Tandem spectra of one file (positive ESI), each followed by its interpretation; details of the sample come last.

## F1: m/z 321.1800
(55.0547 0.03) = C4H7+, (70.0654 0.10) = C4H8N+, (72.0810 0.05) = C4H10N+, (84.0808 0.11) = C5H10N+, (86.0965 0.08) = C5H12N+, (101.0597 0.05) = C5H9O2+, (116.0705 0.08) = C5H10NO2+, (120.0808 0.03), (127.0863 0.03) = C6H11N2O+, (129.1021 0.03) = C6H13N2O+, (155.0815 0.02) = C7H11N2O2+, (221.1284 0.19) = C12H17N2O2+, (222.1321 0.02), (321.1803 1.00) = precursor
ID: Ion formula probably C17H25N2O4+. Another ion of the same compound would help confirm this. Estimated probability 0.51. RT = 114 s

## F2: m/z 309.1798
(55.0547 0.06) = C4H7+, (70.0654 0.03) = C4H8N+, (72.0809 0.01) = C4H10N+, (83.0492 0.02) = C5H7O+, (84.0808 0.04) = C5H10N+, (86.0964 0.03) = C5H12N+, (101.0596 0.08) = C5H9O2+, (109.0759 0.02) = C6H9N2+, (116.0705 0.02) = C5H10NO2+, (147.0915 0.02) = C9H11N2+, (194.1173 0.06) = C11H16NO2+, (209.1283 0.27) = C11H17N2O2+, (210.1318 0.03), (309.1799 1.00) = precursor
ID: Ion formula probably C16H25N2O4+. Estimated probability 0.58. RT = 115 s

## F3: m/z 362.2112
(70.0654 0.40) = C4H8N+, (72.0810 0.32) = C4H10N+, (84.0809 0.44) = C5H10N+, (86.0965 0.67) = C5H12N+, (116.0705 0.23) = C5H10NO2+, (120.0806 0.13), (129.1020 0.10) = C6H13N2O+, (185.1646 0.20) = C10H21N2O+, (236.1519 0.16) = C13H20N2O2+•, (309.0751 0.10), (327.0858 0.30), (344.1970 0.48), (345.2007 0.11), (362.2089 1.00) = precursor
ID: C16H32N3O4S+; most likely C16H31N3O4S as [M+H]+. No structure assigned. A better scan would help confirm this. Estimated probability 0.82. RT = 116 s

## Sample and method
Organism: Mus musculus
Mass spectrometer: Q Exactive
This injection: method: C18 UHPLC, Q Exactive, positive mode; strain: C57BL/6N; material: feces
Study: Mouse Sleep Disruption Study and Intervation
